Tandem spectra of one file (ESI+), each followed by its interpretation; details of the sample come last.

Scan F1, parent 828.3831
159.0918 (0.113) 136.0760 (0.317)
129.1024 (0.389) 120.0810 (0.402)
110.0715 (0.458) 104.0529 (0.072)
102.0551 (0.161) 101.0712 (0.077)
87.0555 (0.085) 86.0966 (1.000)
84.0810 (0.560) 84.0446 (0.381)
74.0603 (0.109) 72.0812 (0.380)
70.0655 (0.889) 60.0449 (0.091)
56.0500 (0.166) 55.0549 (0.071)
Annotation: By mass alone: 159.0918 C10H11N2+, 136.0760 C8H10NO+, 129.1024 C6H13N2O+, 120.0810 C8H10N+, 110.0715 C5H8N3+, 102.0551 C4H8NO2+, 101.0712 C4H9N2O+, 87.0555 C3H7N2O+, 86.0966 C5H12N+, 84.0810 C5H10N+, 84.0446 C4H6NO+, 74.0603 C3H8NO+, 72.0812 C4H10N+, 70.0655 C4H8N+, 60.0449 C2H6NO+, 56.0500 C3H6N+. Elutes at 271 s.

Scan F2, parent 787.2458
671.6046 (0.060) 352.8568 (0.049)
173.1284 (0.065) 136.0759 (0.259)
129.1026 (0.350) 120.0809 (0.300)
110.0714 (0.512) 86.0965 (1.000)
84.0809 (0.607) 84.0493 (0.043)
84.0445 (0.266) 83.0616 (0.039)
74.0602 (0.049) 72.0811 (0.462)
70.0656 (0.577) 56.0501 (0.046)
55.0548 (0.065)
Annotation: By mass alone: 173.1284 C8H17N2O2+, 136.0759 C8H10NO+, 129.1026 C6H13N2O+, 120.0809 C8H10N+, 110.0714 C5H8N3+, 86.0965 C5H12N+, 84.0809 C5H10N+, 84.0445 C4H6NO+, 72.0811 C4H10N+, 70.0656 C4H8N+, 55.0548 C4H7+. Elutes at 252 s.

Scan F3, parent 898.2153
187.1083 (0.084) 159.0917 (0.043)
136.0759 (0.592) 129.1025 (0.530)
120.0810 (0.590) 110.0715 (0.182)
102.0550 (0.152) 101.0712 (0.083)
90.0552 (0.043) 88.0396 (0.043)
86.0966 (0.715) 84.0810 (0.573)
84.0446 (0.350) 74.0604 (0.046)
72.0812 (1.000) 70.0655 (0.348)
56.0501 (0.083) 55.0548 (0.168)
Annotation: By mass alone: 136.0759 C8H10NO+, 129.1025 C6H13N2O+, 120.0810 C8H10N+, 110.0715 C5H8N3+, 102.0550 C4H8NO2+, 101.0712 C4H9N2O+, 86.0966 C5H12N+, 84.0810 C5H10N+, 84.0446 C4H6NO+, 72.0812 C4H10N+, 70.0655 C4H8N+, 56.0501 C3H6N+, 55.0548 C4H7+. Elutes at 261 s.

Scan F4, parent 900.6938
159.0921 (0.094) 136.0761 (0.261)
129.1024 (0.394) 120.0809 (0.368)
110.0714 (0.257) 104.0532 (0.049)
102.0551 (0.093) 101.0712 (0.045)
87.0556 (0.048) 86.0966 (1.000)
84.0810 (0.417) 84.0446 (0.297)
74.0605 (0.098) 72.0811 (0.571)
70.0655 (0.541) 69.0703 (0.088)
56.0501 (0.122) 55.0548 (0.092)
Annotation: By mass alone: 159.0921 C10H11N2+, 136.0761 C8H10NO+, 129.1024 C6H13N2O+, 120.0809 C8H10N+, 110.0714 C5H8N3+, 102.0551 C4H8NO2+, 86.0966 C5H12N+, 84.0810 C5H10N+, 84.0446 C4H6NO+, 74.0605 C3H8NO+, 72.0811 C4H10N+, 70.0655 C4H8N+, 69.0703 C5H9+, 56.0501 C3H6N+, 55.0548 C4H7+. Elutes at 288 s.

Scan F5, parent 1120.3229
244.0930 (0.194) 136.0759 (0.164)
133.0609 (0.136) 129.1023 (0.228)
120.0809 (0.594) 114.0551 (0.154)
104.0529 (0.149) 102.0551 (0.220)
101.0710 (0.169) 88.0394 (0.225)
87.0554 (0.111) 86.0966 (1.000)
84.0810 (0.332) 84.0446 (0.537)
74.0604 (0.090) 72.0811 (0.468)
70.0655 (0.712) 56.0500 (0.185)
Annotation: By mass alone: 136.0759 C8H10NO+, 129.1023 C6H13N2O+, 120.0809 C8H10N+, 114.0551 C5H8NO2+, 102.0551 C4H8NO2+, 101.0710 C4H9N2O+, 88.0394 C3H6NO2+, 87.0554 C3H7N2O+, 86.0966 C5H12N+, 84.0810 C5H10N+, 84.0446 C4H6NO+, 74.0604 C3H8NO+, 72.0811 C4H10N+, 70.0655 C4H8N+, 56.0500 C3H6N+. Elutes at 284 s.

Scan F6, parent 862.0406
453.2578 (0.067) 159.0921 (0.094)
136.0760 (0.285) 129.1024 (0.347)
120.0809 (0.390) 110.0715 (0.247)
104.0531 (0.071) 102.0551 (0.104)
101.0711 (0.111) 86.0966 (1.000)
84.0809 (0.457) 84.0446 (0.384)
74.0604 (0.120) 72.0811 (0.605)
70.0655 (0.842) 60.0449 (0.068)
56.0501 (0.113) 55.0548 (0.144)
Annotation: By mass alone: 159.0921 C10H11N2+, 136.0760 C8H10NO+, 129.1024 C6H13N2O+, 120.0809 C8H10N+, 110.0715 C5H8N3+, 102.0551 C4H8NO2+, 101.0711 C4H9N2O+, 86.0966 C5H12N+, 84.0809 C5H10N+, 84.0446 C4H6NO+, 74.0604 C3H8NO+, 72.0811 C4H10N+, 70.0655 C4H8N+, 60.0449 C2H6NO+, 55.0548 C4H7+. Elutes at 275 s.

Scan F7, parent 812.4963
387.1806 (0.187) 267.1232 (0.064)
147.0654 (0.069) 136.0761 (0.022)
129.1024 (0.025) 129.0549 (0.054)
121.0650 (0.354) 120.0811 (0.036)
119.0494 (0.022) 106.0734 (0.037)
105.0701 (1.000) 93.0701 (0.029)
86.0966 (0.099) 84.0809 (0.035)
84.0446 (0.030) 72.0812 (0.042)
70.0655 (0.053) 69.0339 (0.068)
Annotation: By mass alone: 147.0654 C6H11O4+, 129.0549 C6H9O3+, 121.0650 C8H9O+, 105.0701 C8H9+, 86.0966 C5H12N+, 70.0655 C4H8N+, 69.0339 C4H5O+. Elutes at 302 s.

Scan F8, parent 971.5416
159.0922 (0.079)(C10H11N2+) 136.0761 (0.196)(C8H10NO+)
129.1026 (0.301)(C6H13N2O+) 120.0811 (0.489)(C8H10N+)
110.0717 (0.163)(C5H8N3+) 104.0527 (0.053)(C4H10NS+)
102.0549 (0.078)(C4H8NO2+) 101.0712 (0.067)(C4H9N2O+)
87.1003 (0.041) 87.0554 (0.078)(C3H7N2O+)
86.0966 (1.000)(C5H12N+) 84.0810 (0.384)(C5H10N+)
84.0446 (0.285)(C4H6NO+) 74.0606 (0.061)(C3H8NO+)
72.0811 (0.554)(C4H10N+) 70.0655 (0.647)(C4H8N+)
69.0705 (0.038) 56.0501 (0.058)(C3H6N+)
Annotation: Best ion formula, uncertain: C46H84N4NaO12S2+. This ion alone may not settle the call. Elutes at 319 s.

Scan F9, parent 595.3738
541.3447 (0.043)(C35H45N2O3+ (loss of 3 H2O)) 428.6553 (0.026)
416.9346 (0.024) 370.0928 (0.022)
337.2516 (0.153) 325.1334 (0.024)
319.2434 (0.114)(C24H31+) 304.1705 (0.023)
303.1699 (0.256)(C17H23N2O3+) 213.1642 (0.033)
205.0978 (0.178)(C11H13N2O2+) 188.0708 (0.434)(C11H10NO2+)
181.1057 (0.050) 180.1022 (1.000)(C10H14NO2+)
159.0920 (0.093)(C10H11N2+) 146.0604 (0.027)
124.0752 (0.031) 105.9393 (0.022)
Annotation: [M+H]+ of C35H50N2O6; probably Trp-CA, CC(CCC(=O)NC(Cc1c[nH]c2ccccc12)C(=O)O)C1CCC2C3C(O)CC4CC(O)CCC4(C)C3CC(O)C12C or a near isomer. Class: Steroids and steroid derivatives. Elutes at 314 s.
Chance of each structure for C35H50N2O6 [M+H]+: Trp-CA, CC(CCC(=O)NC(Cc1c[nH]c2ccccc12)C(=O)O)C1CCC2C3C(O)CC4CC(O)CCC4(C)C3CC(O)C12C, p=0.21 | other, p=0.79

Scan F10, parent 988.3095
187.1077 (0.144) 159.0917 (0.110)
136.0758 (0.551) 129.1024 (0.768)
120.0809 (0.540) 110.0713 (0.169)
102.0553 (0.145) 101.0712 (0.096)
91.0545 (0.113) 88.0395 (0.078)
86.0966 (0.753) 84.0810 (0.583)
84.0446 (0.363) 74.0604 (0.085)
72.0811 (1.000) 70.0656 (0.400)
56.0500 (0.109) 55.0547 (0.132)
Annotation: By mass alone: 159.0917 C10H11N2+, 136.0758 C8H10NO+, 129.1024 C6H13N2O+, 120.0809 C8H10N+, 110.0713 C5H8N3+, 102.0553 C4H8NO2+, 101.0712 C4H9N2O+, 91.0545 C7H7+, 88.0395 C3H6NO2+, 86.0966 C5H12N+, 84.0810 C5H10N+, 84.0446 C4H6NO+, 74.0604 C3H8NO+, 72.0811 C4H10N+, 70.0656 C4H8N+, 56.0500 C3H6N+, 55.0547 C4H7+. Elutes at 265 s.

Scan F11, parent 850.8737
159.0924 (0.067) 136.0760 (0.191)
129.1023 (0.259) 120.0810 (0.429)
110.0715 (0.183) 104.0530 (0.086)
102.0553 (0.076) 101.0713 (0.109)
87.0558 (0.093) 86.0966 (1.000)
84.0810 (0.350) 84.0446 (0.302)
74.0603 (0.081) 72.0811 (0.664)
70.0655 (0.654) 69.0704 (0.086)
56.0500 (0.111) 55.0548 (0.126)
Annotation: By mass alone: 159.0924 C10H11N2+, 136.0760 C8H10NO+, 129.1023 C6H13N2O+, 120.0810 C8H10N+, 110.0715 C5H8N3+, 102.0553 C4H8NO2+, 101.0713 C4H9N2O+, 87.0558 C3H7N2O+, 86.0966 C5H12N+, 84.0810 C5H10N+, 84.0446 C4H6NO+, 74.0603 C3H8NO+, 72.0811 C4H10N+, 70.0655 C4H8N+, 69.0704 C5H9+, 56.0500 C3H6N+, 55.0548 C4H7+. Elutes at 279 s.
